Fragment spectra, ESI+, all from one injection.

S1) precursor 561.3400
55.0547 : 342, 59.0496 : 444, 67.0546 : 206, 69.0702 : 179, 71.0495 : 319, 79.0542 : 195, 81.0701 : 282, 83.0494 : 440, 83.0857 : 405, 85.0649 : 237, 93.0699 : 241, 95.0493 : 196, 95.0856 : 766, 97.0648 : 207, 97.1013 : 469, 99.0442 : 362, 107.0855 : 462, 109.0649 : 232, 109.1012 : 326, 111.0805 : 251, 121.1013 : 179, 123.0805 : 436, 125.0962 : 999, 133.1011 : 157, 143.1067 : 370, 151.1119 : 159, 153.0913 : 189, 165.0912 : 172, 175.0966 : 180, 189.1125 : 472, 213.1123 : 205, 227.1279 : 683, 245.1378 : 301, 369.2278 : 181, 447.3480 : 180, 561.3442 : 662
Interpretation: Fragments with one fitting formula: 133.1011 C10H13+, 121.1013 C9H13+, 109.1012 C8H13+, 107.0855 C8H11+, 97.1013 C7H13+, 95.0856 C7H11+, 93.0699 C7H9+, 83.0857 C6H11+, 83.0494 C5H7O+, 81.0701 C6H9+, 79.0542 C6H7+, 71.0495 C4H7O+, 69.0702 C5H9+, 67.0546 C5H7+, 59.0496 C3H7O+, 55.0547 C4H7+. Ranked ion formulas (unconfirmed): C32H49O8+, score 0.25; C25H54O11P+, score 0.09. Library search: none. RT = 3.6 min

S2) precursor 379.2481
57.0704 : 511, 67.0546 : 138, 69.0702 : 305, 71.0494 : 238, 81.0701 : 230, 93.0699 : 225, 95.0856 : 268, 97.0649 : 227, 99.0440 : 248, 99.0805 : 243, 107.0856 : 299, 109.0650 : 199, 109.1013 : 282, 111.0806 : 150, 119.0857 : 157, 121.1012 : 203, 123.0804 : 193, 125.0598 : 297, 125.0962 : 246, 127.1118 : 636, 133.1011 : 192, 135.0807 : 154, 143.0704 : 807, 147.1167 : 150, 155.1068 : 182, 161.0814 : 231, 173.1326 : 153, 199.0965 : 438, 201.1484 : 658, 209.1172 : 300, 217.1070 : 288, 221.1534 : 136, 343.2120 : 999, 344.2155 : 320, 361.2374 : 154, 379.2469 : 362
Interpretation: Likely formula C22H34O5 ([M+H]+, ion C22H35O5+). A better scan would help confirm this. Confidence 0.81. RT = 3.5 min.
Peak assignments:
379.2469 = C22H35O5+ (precursor)
361.2374 = C22H33O4+ loss of H2O
221.1534 = C14H21O2+
217.1070 = C10H17O5+
209.1172 = C12H17O3+
201.1484 = C11H21O3+
199.0965 = C10H15O4+
173.1326 = C13H17+
161.0814 = C7H13O4+
155.1068 = C9H15O2+
147.1167 = C11H15+
143.0704 = C7H11O3+
135.0807 = C9H11O+
133.1011 = C10H13+
127.1118 = C8H15O+
125.0962 = C8H13O+
125.0598 = C7H9O2+
121.1012 = C9H13+
119.0857 = C9H11+
111.0806 = C7H11O+
109.1013 = C8H13+
109.0650 = C7H9O+
107.0856 = C8H11+
99.0805 = C6H11O+
99.0440 = C5H7O2+
97.0649 = C6H9O+
95.0856 = C7H11+
93.0699 = C7H9+
81.0701 = C6H9+
71.0494 = C4H7O+
69.0702 = C5H9+
67.0546 = C5H7+
57.0704 = C4H9+

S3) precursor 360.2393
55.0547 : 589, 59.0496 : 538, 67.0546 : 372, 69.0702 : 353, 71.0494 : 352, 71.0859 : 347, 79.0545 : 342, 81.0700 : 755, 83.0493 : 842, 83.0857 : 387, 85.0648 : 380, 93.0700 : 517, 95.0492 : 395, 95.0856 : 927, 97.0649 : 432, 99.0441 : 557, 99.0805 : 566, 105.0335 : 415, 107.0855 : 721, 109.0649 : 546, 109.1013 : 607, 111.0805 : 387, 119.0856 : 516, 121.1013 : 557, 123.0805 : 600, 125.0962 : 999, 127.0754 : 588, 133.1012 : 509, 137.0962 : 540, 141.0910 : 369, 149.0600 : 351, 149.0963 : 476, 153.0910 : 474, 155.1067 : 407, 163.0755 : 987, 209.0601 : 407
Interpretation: A weak lead: FA 18:3;O4, C18H30O6, [M+NH4]+. Confidence 0.55. RT = 3.3 min.
Peak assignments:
163.0755 = C10H11O2+
155.1067 = C9H15O2+
153.0910 = C9H13O2+
149.0963 = C10H13O+
149.0600 = C9H9O2+
141.0910 = C8H13O2+
137.0962 = C9H13O+
133.1012 = C10H13+
127.0754 = C7H11O2+
125.0962 = C8H13O+
121.1013 = C9H13+
119.0856 = C9H11+
111.0805 = C7H11O+
109.1013 = C8H13+
109.0649 = C7H9O+
107.0855 = C8H11+
105.0335 = C7H5O+
99.0805 = C6H11O+
99.0441 = C5H7O2+
97.0649 = C6H9O+
95.0856 = C7H11+
95.0492 = C6H7O+
93.0700 = C7H9+
85.0648 = C5H9O+
83.0857 = C6H11+
83.0493 = C5H7O+
81.0700 = C6H9+
79.0545 = C6H7+
71.0859 = C5H11+
71.0494 = C4H7O+
69.0702 = C5H9+
67.0546 = C5H7+
59.0496 = C3H7O+
55.0547 = C4H7+

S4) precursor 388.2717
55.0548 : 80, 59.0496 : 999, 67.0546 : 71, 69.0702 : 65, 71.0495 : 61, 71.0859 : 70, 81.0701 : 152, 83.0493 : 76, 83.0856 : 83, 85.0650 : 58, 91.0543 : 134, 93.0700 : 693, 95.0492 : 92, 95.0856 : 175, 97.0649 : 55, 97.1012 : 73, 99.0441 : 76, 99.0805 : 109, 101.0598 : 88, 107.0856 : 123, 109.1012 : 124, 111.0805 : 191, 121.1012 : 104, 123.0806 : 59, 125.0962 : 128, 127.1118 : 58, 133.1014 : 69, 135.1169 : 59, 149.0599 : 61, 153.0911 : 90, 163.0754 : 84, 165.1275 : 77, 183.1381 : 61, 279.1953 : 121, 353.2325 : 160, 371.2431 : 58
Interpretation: Likely formula C20H34O6 ([M+NH4]+, ion C20H38NO6+). Confidence 0.83. RT = 3.6 min.
Peak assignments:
371.2431 = C20H35O6+ loss of NH3
353.2325 = C20H33O5+ loss of H2O + NH3
279.1953 = C17H27O3+
183.1381 = C11H19O2+
165.1275 = C11H17O+
163.0754 = C10H11O2+
153.0911 = C9H13O2+
149.0599 = C9H9O2+
135.1169 = C10H15+
133.1014 = C10H13+
127.1118 = C8H15O+
125.0962 = C8H13O+
121.1012 = C9H13+
111.0805 = C7H11O+
109.1012 = C8H13+
107.0856 = C8H11+
101.0598 = C5H9O2+
99.0805 = C6H11O+
99.0441 = C5H7O2+
97.1012 = C7H13+
97.0649 = C6H9O+
95.0856 = C7H11+
95.0492 = C6H7O+
93.0700 = C7H9+
91.0543 = C7H7+
85.0650 = C5H9O+
83.0856 = C6H11+
83.0493 = C5H7O+
81.0701 = C6H9+
71.0859 = C5H11+
71.0495 = C4H7O+
69.0702 = C5H9+
67.0546 = C5H7+
59.0496 = C3H7O+
55.0548 = C4H7+

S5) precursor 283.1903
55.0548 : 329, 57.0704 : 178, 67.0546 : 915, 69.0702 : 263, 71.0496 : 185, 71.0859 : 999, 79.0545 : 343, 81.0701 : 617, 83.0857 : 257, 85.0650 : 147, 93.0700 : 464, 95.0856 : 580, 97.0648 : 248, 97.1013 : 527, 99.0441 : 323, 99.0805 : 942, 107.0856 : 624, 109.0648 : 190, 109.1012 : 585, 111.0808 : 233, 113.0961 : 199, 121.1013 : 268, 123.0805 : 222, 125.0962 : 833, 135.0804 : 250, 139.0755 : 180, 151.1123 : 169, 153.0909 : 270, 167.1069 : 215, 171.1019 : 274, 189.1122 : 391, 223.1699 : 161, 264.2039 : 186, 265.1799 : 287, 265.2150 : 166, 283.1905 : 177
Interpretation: A weak lead: FA 16:3;O2, C16H26O4, [M+H]+. Confidence 0.54. RT = 3.7 min.
Peak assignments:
283.1905 = C16H27O4+ (precursor)
265.1799 = C16H25O3+ loss of H2O
223.1699 = C14H23O2+ loss of C2H4O2
189.1122 = C9H17O4+ loss of C7H10
171.1019 = C9H15O3+
167.1069 = C10H15O2+
153.0909 = C9H13O2+
151.1123 = C10H15O+
139.0755 = C8H11O2+
135.0804 = C9H11O+
125.0962 = C8H13O+
121.1013 = C9H13+
113.0961 = C7H13O+
111.0808 = C7H11O+
109.1012 = C8H13+
109.0648 = C7H9O+
107.0856 = C8H11+
99.0805 = C6H11O+
99.0441 = C5H7O2+
97.1013 = C7H13+
97.0648 = C6H9O+
95.0856 = C7H11+
93.0700 = C7H9+
85.0650 = C5H9O+
83.0857 = C6H11+
81.0701 = C6H9+
79.0545 = C6H7+
71.0859 = C5H11+
71.0496 = C4H7O+
69.0702 = C5H9+
67.0546 = C5H7+
57.0704 = C4H9+
55.0548 = C4H7+

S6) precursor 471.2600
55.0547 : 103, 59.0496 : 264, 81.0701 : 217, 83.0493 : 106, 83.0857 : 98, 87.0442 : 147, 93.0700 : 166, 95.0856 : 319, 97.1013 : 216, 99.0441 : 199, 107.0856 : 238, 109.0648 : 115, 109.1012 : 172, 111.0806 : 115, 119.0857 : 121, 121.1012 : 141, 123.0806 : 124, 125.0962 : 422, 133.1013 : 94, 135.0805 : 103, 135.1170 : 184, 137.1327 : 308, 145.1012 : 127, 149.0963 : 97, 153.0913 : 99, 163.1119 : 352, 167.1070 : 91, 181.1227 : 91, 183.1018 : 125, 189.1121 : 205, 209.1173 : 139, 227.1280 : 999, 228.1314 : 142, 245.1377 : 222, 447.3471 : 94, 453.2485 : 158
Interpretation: Likely formula C24H38O9 ([M+H]+, ion C24H39O9+). Confidence 0.82. RT = 3.3 min.
Peak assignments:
453.2485 = C24H37O8+ loss of H2O
245.1377 = C12H21O5+
227.1280 = C12H19O4+
209.1173 = C12H17O3+
189.1121 = C9H17O4+
183.1018 = C10H15O3+
181.1227 = C11H17O2+
167.1070 = C10H15O2+
163.1119 = C11H15O+
153.0913 = C9H13O2+
149.0963 = C10H13O+
145.1012 = C11H13+
137.1327 = C10H17+
135.1170 = C10H15+
135.0805 = C9H11O+
133.1013 = C10H13+
125.0962 = C8H13O+
121.1012 = C9H13+
119.0857 = C9H11+
111.0806 = C7H11O+
109.1012 = C8H13+
109.0648 = C7H9O+
107.0856 = C8H11+
99.0441 = C5H7O2+
97.1013 = C7H13+
95.0856 = C7H11+
93.0700 = C7H9+
87.0442 = C4H7O2+
83.0857 = C6H11+
83.0493 = C5H7O+
81.0701 = C6H9+
59.0496 = C3H7O+
55.0547 = C4H7+

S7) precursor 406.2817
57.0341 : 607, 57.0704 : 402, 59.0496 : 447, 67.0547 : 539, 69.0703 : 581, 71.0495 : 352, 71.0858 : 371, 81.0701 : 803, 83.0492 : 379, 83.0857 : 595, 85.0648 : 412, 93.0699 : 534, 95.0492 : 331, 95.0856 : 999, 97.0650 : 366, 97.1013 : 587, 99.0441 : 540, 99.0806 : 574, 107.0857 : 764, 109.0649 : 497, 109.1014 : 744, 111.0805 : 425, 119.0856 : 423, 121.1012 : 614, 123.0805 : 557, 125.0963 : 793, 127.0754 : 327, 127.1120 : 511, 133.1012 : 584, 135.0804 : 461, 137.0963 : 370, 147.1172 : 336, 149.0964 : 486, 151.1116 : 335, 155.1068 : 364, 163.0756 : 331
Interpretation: Likely formula C20H36O7 ([M+NH4]+, ion C20H40NO7+). Confidence 0.78. RT = 3.5 min.
Peak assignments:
163.0756 = C10H11O2+
155.1068 = C9H15O2+
151.1116 = C10H15O+
149.0964 = C10H13O+
147.1172 = C11H15+
137.0963 = C9H13O+
135.0804 = C9H11O+
133.1012 = C10H13+
127.1120 = C8H15O+
127.0754 = C7H11O2+
125.0963 = C8H13O+
121.1012 = C9H13+
119.0856 = C9H11+
111.0805 = C7H11O+
109.1014 = C8H13+
109.0649 = C7H9O+
107.0857 = C8H11+
99.0806 = C6H11O+
99.0441 = C5H7O2+
97.1013 = C7H13+
97.0650 = C6H9O+
95.0856 = C7H11+
95.0492 = C6H7O+
93.0699 = C7H9+
85.0648 = C5H9O+
83.0857 = C6H11+
83.0492 = C5H7O+
81.0701 = C6H9+
71.0858 = C5H11+
71.0495 = C4H7O+
69.0703 = C5H9+
67.0547 = C5H7+
59.0496 = C3H7O+
57.0704 = C4H9+
57.0341 = C3H5O+

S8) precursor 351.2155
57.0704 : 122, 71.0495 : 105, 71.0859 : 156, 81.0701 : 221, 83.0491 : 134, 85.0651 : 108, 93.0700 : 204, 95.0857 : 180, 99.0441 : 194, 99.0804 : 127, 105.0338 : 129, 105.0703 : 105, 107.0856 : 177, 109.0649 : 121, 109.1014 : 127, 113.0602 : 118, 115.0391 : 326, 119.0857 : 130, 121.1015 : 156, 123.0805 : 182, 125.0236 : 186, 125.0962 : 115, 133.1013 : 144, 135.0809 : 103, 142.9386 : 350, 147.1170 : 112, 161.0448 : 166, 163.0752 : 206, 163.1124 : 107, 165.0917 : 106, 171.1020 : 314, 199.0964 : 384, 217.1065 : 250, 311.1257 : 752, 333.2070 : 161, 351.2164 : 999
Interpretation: Tentative composition C20H31O5+. Confidence 0.70. RT = 3.8 min.
Peak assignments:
351.2164 = C20H31O5+ (precursor)
333.2070 = C20H29O4+ loss of H2O
217.1065 = C10H17O5+
199.0964 = C10H15O4+
171.1020 = C9H15O3+
165.0917 = C10H13O2+
163.1124 = C11H15O+
163.0752 = C10H11O2+
161.0448 = C6H9O5+
147.1170 = C11H15+
135.0809 = C9H11O+
133.1013 = C10H13+
125.0962 = C8H13O+
125.0236 = C6H5O3+
121.1015 = C9H13+
119.0857 = C9H11+
115.0391 = C5H7O3+
113.0602 = C6H9O2+
109.1014 = C8H13+
109.0649 = C7H9O+
107.0856 = C8H11+
105.0703 = C8H9+
105.0338 = C7H5O+
99.0804 = C6H11O+
99.0441 = C5H7O2+
95.0857 = C7H11+
93.0700 = C7H9+
85.0651 = C5H9O+
83.0491 = C5H7O+
81.0701 = C6H9+
71.0859 = C5H11+
71.0495 = C4H7O+
57.0704 = C4H9+

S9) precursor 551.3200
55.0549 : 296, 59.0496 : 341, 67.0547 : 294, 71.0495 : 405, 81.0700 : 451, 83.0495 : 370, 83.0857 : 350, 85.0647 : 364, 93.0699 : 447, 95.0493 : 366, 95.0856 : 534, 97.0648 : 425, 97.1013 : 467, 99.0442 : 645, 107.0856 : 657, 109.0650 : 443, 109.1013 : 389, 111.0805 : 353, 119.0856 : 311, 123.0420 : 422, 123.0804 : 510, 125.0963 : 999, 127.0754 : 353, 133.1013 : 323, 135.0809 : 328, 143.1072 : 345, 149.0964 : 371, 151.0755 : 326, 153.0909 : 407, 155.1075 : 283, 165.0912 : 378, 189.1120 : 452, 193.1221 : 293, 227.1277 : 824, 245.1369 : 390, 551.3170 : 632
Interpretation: Fragments with one fitting formula: 155.1075 C9H15O2+, 149.0964 C10H13O+, 143.1072 C8H15O2+, 135.0809 C9H11O+, 133.1013 C10H13+, 119.0856 C9H11+, 109.1013 C8H13+, 107.0856 C8H11+, 97.1013 C7H13+, 95.0856 C7H11+, 93.0699 C7H9+, 83.0857 C6H11+, 83.0495 C5H7O+, 81.0700 C6H9+, 71.0495 C4H7O+, 67.0547 C5H7+, 59.0496 C3H7O+, 55.0549 C4H7+. Ranked ion formulas (unconfirmed): C28H48NaO9+, score 0.16. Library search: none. RT = 3.4 min

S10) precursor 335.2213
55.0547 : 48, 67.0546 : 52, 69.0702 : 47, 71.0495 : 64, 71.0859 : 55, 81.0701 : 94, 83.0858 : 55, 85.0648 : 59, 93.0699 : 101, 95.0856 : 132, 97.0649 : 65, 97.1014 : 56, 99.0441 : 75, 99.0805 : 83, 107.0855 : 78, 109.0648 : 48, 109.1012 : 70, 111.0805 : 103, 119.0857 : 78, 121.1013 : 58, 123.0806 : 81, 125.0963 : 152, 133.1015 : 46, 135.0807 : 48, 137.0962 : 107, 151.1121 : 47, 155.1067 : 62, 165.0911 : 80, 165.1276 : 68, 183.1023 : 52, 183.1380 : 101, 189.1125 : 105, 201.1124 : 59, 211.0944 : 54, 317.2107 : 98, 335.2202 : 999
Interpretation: Tentative composition C18H32NaO4+. Confidence 0.78. RT = 3.3 min.
Peak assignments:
335.2202 = C18H32NaO4+ (precursor)
317.2107 = C18H30NaO3+ loss of H2O
211.0944 = C9H16NaO4+
201.1124 = C10H17O4+
189.1125 = C9H17O4+
183.1380 = C11H19O2+
183.1023 = C10H15O3+
165.1276 = C11H17O+
165.0911 = C10H13O2+
155.1067 = C9H15O2+
151.1121 = C10H15O+
137.0962 = C9H13O+
135.0807 = C9H11O+
133.1015 = C10H13+
125.0963 = C8H13O+
121.1013 = C9H13+
119.0857 = C9H11+
111.0805 = C7H11O+
109.1012 = C8H13+
109.0648 = C7H9O+
107.0855 = C8H11+
99.0805 = C6H11O+
99.0441 = C5H7O2+
97.1014 = C7H13+
97.0649 = C6H9O+
95.0856 = C7H11+
93.0699 = C7H9+
85.0648 = C5H9O+
83.0858 = C6H11+
81.0701 = C6H9+
71.0859 = C5H11+
71.0495 = C4H7O+
69.0702 = C5H9+
67.0546 = C5H7+
55.0547 = C4H7+

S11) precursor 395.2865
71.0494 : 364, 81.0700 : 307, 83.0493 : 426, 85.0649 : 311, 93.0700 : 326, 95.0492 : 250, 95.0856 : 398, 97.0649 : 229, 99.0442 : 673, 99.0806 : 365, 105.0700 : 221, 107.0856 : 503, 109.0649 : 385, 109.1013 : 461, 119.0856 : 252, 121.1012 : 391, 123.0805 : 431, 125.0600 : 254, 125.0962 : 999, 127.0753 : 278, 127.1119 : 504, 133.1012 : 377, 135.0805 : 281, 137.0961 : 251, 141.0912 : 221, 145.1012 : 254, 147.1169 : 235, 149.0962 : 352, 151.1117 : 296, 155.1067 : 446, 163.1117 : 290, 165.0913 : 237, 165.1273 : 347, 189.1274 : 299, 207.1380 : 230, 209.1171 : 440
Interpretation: Fragments with one fitting formula: 147.1169 C11H15+, 145.1012 C11H13+, 133.1012 C10H13+, 125.0600 C7H9O2+, 121.1012 C9H13+, 119.0856 C9H11+, 109.1013 C8H13+, 107.0856 C8H11+, 105.0700 C8H9+, 95.0856 C7H11+, 93.0700 C7H9+, 81.0700 C6H9+, 71.0494 C4H7O+. No confident formula. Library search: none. RT = 3.5 min

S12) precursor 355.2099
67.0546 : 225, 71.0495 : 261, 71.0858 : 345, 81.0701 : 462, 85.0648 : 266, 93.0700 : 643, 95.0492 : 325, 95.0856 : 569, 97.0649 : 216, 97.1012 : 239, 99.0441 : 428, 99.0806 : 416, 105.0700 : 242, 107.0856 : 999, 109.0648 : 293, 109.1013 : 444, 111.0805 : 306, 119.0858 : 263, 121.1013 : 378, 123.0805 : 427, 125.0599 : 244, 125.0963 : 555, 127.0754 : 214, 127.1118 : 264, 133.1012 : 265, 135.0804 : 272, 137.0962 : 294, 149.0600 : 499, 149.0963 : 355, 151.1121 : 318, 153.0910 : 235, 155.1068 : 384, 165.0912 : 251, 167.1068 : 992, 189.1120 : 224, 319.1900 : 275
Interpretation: Likely formula C19H30O6 ([M+H]+, ion C19H31O6+). Confidence 0.84. RT = 3.3 min.
Peak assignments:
319.1900 = C19H27O4+ loss of 2 H2O
189.1120 = C9H17O4+
167.1068 = C10H15O2+
165.0912 = C10H13O2+
155.1068 = C9H15O2+
153.0910 = C9H13O2+
151.1121 = C10H15O+
149.0963 = C10H13O+
149.0600 = C9H9O2+
137.0962 = C9H13O+
135.0804 = C9H11O+
133.1012 = C10H13+
127.1118 = C8H15O+
127.0754 = C7H11O2+
125.0963 = C8H13O+
125.0599 = C7H9O2+
121.1013 = C9H13+
119.0858 = C9H11+
111.0805 = C7H11O+
109.1013 = C8H13+
109.0648 = C7H9O+
107.0856 = C8H11+
105.0700 = C8H9+
99.0806 = C6H11O+
99.0441 = C5H7O2+
97.1012 = C7H13+
97.0649 = C6H9O+
95.0856 = C7H11+
95.0492 = C6H7O+
93.0700 = C7H9+
85.0648 = C5H9O+
81.0701 = C6H9+
71.0858 = C5H11+
71.0495 = C4H7O+
67.0546 = C5H7+

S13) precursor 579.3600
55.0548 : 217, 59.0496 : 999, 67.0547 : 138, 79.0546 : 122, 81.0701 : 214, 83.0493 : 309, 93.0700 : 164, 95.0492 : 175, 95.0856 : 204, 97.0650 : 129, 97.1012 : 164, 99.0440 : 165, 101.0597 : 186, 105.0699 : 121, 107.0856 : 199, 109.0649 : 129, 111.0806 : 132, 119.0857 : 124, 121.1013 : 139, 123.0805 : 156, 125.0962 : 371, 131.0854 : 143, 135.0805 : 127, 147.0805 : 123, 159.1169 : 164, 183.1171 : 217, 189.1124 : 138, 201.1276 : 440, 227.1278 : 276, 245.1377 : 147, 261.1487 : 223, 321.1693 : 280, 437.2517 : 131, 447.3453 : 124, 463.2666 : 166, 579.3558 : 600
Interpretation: Fragments with one fitting formula: 159.1169 C12H15+, 131.0854 C10H11+, 121.1013 C9H13+, 119.0857 C9H11+, 107.0856 C8H11+, 105.0699 C8H9+, 97.1012 C7H13+, 97.0650 C6H9O+, 95.0856 C7H11+, 93.0700 C7H9+, 83.0493 C5H7O+, 81.0701 C6H9+, 79.0546 C6H7+, 67.0547 C5H7+, 59.0496 C3H7O+, 55.0548 C4H7+. No confident formula. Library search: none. RT = 3.3 min

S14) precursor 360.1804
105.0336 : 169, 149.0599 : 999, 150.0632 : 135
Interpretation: Tentative composition C20H26NO5+. Confidence 0.53. RT = 3.8 min.
Peak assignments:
149.0599 = C9H9O2+
105.0336 = C7H5O+

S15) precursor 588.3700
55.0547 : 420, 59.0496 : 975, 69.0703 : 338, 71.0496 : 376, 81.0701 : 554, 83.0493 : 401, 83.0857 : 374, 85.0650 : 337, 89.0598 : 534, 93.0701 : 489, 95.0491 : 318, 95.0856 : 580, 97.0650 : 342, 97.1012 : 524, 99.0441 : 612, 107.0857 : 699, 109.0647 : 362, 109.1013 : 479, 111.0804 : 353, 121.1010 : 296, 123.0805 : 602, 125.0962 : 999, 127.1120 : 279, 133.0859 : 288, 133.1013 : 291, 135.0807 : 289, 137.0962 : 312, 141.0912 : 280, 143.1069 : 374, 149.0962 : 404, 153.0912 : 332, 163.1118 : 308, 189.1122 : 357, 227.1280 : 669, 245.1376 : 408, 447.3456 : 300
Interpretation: Likely formula C30H50O10 ([M+NH4]+, ion C30H54NO10+). Confidence 0.85. RT = 3.7 min.
Peak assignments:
447.3456 = C28H47O4+
245.1376 = C12H21O5+
227.1280 = C12H19O4+
189.1122 = C9H17O4+
163.1118 = C11H15O+
153.0912 = C9H13O2+
149.0962 = C10H13O+
143.1069 = C8H15O2+
141.0912 = C8H13O2+
137.0962 = C9H13O+
135.0807 = C9H11O+
133.1013 = C10H13+
133.0859 = C6H13O3+
127.1120 = C8H15O+
125.0962 = C8H13O+
121.1010 = C9H13+
111.0804 = C7H11O+
109.1013 = C8H13+
109.0647 = C7H9O+
107.0857 = C8H11+
99.0441 = C5H7O2+
97.1012 = C7H13+
97.0650 = C6H9O+
95.0856 = C7H11+
95.0491 = C6H7O+
93.0701 = C7H9+
89.0598 = C4H9O2+
85.0650 = C5H9O+
83.0857 = C6H11+
83.0493 = C5H7O+
81.0701 = C6H9+
71.0496 = C4H7O+
69.0703 = C5H9+
59.0496 = C3H7O+
55.0547 = C4H7+

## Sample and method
Species: Homo sapiens
Mass spectrometer: Q Exactive
Time: day 7
Method: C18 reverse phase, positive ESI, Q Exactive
Extract: ethanol-water (9:1)
Material: oral cavity swab
MassIVE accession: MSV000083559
